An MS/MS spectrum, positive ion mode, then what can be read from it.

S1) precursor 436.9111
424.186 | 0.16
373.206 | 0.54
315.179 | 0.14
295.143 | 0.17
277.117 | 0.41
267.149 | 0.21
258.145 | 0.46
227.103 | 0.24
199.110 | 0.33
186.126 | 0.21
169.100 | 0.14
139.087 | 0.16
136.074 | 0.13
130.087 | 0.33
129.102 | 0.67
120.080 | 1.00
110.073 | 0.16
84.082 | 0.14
By mass alone: 84.082 C5H10N+. No confident formula. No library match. RT = 3.4 min

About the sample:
Sample origin: Mus musculus
Mass spectrometer: impact
Sample: method: C18 RP-UHPLC, Bruker Maxis Impact, positive ESI; material: caecum tissue; health: healthy; extract: methanol-water (1:1)
Data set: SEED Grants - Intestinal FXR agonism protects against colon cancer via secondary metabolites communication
Tags: SEED Grants, Mouse, GNPS, Metabolomics
Repository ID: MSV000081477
